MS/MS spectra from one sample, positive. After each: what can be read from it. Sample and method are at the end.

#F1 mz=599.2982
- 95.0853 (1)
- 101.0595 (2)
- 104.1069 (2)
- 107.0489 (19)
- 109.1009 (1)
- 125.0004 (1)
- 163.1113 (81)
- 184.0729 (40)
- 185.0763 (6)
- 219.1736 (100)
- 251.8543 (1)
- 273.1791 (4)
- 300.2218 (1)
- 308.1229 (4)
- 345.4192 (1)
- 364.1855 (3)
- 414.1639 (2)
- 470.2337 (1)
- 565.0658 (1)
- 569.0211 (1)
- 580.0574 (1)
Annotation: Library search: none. No confident formula. Low-mass fragments fit 163.1113 C11H15O+, 107.0489 C7H7O+. Retention time: 20.3 min.

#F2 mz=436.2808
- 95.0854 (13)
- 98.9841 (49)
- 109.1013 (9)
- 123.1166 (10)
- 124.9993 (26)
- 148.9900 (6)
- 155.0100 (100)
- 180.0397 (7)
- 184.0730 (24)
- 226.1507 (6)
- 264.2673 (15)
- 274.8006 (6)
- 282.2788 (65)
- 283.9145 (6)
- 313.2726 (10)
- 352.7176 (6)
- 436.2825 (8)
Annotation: Tentatively the lipid LPE O-16:2 (C21H42NO6P, [M+H]+). Estimated probability 0.66. Retention time: 19.1 min.
Peak assignments: m/z 95.0854 C7H11+; m/z 98.9841 H4O4P+; m/z 109.1013 C8H13+; m/z 123.1166 C9H15+; m/z 124.9993 C2H6O4P+; m/z 155.0100 C3H8O5P+; m/z 184.0730 C5H15NO4P+; m/z 264.2673 C18H34N+; m/z 282.2788 C18H36NO+; m/z 313.2726 C19H37O3+; m/z 436.2825 precursor

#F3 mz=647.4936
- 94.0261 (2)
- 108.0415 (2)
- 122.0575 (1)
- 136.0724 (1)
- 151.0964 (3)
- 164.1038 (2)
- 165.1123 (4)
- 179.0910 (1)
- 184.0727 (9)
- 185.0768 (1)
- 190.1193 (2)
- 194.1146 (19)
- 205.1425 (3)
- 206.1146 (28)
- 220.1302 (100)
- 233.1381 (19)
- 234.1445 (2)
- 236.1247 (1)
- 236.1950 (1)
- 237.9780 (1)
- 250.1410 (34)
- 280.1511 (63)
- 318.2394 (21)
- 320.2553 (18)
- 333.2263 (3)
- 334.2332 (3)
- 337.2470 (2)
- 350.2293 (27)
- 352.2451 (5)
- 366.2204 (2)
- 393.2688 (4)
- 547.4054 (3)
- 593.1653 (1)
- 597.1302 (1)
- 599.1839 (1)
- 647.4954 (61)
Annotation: Likely formula C36H68N2O6 ([M+Na]+, ion C36H68N2NaO6+). Estimated probability 0.76. Retention time: 18.7 min.
Peak assignments: m/z 165.1123 C7H17O4+; m/z 194.1146 C9H17NNaO2+; m/z 206.1146 C10H17NNaO2+; m/z 220.1302 C11H19NNaO2+; m/z 233.1381 C11H21O5+; m/z 250.1410 C12H21NNaO3+; m/z 280.1511 C13H23NNaO4+; m/z 318.2394 C18H33NNaO2+; m/z 320.2553 C18H35NNaO2+; m/z 350.2293 C18H33NNaO4+; m/z 352.2451 C18H35NNaO4+; m/z 647.4954 precursor

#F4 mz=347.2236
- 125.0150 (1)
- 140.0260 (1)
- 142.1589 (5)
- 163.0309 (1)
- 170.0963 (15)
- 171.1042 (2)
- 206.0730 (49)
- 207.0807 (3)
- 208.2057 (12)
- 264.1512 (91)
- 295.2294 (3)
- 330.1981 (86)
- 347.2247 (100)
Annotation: Tentative composition C21H32ClN2+. Estimated probability 0.66. Retention time: 19.4 min.
Peak assignments: m/z 142.1589 C9H20N+; m/z 170.0963 C12H12N+; m/z 206.0730 C12H13ClN+; m/z 208.2057 C14H26N+; m/z 264.1512 C16H23ClN+ (loss of C5H9N); m/z 330.1981 C21H29ClN+ (loss of NH3); m/z 347.2247 precursor

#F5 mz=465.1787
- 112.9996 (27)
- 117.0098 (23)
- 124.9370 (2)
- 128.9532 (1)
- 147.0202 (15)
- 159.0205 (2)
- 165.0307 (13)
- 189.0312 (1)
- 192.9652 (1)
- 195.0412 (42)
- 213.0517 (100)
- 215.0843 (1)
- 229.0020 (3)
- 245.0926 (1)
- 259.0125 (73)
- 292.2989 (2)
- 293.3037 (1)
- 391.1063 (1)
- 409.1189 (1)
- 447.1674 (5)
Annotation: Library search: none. Candidate ion formulas, none certain: C20H35O8P2+ 0.52. Top candidate: [M+H]+ of C20H34O8P2. Assuming C20H35O8P2+: assigned ions: 447.1674 C20H33O7P2+, 259.0125 C6H13O7P2+, 195.0412 C6H12O5P+, 165.0307 C5H10O4P+, 147.0202 C5H8O3P+, 112.9996 CH6O4P+. Retention time: 19.9 min.

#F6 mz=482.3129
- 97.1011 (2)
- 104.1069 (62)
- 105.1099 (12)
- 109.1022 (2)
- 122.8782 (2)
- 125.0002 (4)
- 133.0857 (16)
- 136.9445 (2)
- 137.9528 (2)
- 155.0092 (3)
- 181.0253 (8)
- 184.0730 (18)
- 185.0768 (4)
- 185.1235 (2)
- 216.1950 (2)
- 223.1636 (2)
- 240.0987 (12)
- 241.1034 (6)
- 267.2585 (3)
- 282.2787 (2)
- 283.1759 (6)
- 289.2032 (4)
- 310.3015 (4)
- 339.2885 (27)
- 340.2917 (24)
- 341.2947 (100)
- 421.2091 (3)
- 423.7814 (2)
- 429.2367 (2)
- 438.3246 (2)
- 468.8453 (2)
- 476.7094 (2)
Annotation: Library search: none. No confident formula. Precursor loses C2H8NO4P to 341.2947. Low-mass fragments fit 133.0857 C6H13O3+, 104.1069 C5H14NO+. Retention time: 19.9 min.

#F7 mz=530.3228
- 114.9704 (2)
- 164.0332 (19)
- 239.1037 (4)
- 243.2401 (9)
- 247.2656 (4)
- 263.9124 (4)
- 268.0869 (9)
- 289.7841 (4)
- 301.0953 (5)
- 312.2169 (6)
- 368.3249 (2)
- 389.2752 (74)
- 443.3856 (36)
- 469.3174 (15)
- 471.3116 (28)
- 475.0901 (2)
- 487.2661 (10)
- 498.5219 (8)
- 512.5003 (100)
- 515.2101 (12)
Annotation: Ion formula C27H49NO7P+; adduct and structure open. This scan alone may not settle the call. Retention time: 20.2 min.

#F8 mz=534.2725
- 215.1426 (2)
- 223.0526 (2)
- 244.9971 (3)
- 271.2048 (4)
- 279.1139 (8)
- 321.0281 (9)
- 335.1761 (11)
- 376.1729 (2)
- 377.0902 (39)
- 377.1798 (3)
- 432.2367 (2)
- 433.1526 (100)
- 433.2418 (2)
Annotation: Tentative composition C34H36N3O3+. This scan alone may not settle the call. Estimated probability 0.69. Retention time: 20.0 min.
Peak assignments: m/z 271.2048 C19H27O+; m/z 335.1761 C21H23N2O2+; m/z 377.0902 C24H13N2O3+; m/z 433.1526 C28H21N2O3+

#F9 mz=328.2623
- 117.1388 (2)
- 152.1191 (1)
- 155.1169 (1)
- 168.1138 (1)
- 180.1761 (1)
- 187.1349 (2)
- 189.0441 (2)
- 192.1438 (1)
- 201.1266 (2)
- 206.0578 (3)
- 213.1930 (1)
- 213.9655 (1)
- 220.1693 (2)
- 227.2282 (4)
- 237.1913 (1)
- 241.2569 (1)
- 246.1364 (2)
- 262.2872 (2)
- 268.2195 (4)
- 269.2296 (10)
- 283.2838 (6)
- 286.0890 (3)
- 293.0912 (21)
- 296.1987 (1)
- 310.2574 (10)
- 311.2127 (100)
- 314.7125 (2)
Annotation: Tentative composition C22H34NO+. This scan alone may not settle the call. Some main peaks are unassigned, so the spectrum may be mixed. Retention time: 20.4 min.

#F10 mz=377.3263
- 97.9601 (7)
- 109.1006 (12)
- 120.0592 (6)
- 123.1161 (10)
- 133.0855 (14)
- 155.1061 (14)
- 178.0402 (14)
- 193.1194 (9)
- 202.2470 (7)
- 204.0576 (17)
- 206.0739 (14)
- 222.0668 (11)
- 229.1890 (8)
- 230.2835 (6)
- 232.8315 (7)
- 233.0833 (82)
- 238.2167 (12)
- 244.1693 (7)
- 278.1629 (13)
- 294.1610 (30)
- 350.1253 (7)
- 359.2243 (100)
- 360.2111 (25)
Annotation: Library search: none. No confident formula. Low-mass fragments fit 155.1061 C9H15O2+, 133.0855 C6H13O3+, 123.1161 C9H15+, 109.1006 C8H13+. Retention time: 18.8 min.

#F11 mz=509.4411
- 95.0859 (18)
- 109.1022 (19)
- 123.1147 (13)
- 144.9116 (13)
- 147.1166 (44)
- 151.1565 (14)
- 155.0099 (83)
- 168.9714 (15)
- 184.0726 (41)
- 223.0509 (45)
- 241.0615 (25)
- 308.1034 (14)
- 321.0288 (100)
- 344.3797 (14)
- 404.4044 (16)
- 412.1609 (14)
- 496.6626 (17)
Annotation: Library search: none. No confident formula. Low-mass fragments fit 147.1166 C11H15+, 95.0859 C7H11+. Retention time: 19.6 min.

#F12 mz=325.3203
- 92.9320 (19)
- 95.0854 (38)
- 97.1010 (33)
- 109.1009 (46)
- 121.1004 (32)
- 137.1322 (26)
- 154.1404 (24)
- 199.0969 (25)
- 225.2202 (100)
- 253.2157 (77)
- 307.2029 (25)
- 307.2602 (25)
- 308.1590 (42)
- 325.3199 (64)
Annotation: Tentative composition C20H41N2O+. This scan alone may not settle the call. Estimated probability 0.77. Retention time: 19.4 min.
Peak assignments: m/z 95.0854 C7H11+; m/z 97.1010 C7H13+; m/z 109.1009 C8H13+; m/z 121.1004 C9H13+; m/z 137.1322 C10H17+; m/z 225.2202 C15H29O+; m/z 325.3199 precursor

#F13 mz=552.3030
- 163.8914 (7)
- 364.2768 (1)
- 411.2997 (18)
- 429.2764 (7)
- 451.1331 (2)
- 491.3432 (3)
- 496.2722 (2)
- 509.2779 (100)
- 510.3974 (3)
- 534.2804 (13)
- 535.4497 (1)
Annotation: Ion formula C27H48NNaO7P+; adduct and structure open. This scan alone may not settle the call. Some main peaks are unassigned, so the spectrum may be mixed. Retention time: 19.2 min.

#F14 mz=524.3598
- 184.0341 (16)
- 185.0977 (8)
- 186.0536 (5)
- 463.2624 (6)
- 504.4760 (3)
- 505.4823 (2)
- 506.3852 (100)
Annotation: Tentative composition C26H53NO7P+. The selected precursor is its M+2 isotope peak. Retention time: 19.0 min.

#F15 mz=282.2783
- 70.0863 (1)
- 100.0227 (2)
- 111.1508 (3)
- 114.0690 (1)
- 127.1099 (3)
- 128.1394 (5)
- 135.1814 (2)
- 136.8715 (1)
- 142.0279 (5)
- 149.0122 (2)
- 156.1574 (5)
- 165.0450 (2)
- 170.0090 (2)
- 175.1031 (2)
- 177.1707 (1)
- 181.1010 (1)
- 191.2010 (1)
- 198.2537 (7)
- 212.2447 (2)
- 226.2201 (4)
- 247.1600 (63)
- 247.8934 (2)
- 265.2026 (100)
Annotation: Ion formula C18H36NO+; adduct and structure open. This scan alone may not settle the call. Some main peaks are unassigned, so the spectrum may be mixed. Retention time: 18.8 min.

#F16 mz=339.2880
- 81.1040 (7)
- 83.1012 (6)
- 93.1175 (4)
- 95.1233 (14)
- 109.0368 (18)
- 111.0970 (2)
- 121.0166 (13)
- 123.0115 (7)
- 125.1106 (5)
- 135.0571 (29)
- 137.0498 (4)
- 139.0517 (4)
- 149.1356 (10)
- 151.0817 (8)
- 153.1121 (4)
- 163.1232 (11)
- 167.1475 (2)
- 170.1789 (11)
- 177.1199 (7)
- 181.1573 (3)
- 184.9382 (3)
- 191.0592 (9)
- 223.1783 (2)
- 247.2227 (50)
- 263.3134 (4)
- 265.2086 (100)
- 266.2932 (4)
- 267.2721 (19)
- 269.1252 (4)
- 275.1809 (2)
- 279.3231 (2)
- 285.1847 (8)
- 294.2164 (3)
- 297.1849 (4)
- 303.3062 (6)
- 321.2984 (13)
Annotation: Ion formula C21H39O3+; adduct and structure open. This scan alone may not settle the call. Some main peaks are unassigned, so the spectrum may be mixed. Retention time: 19.1 min.

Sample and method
Organism or sample type: Mus musculus
MS platform: LTQ Orbitrap Velos
Sample: method: LC-MS/MS lipidomics, positive mode, C18 150 mm; extract: MPLEx chloroform/methanol, lipid phase; material: brain cortex; treatment: mock (PBS); strain: C57BL/6J; time: 2 days
Data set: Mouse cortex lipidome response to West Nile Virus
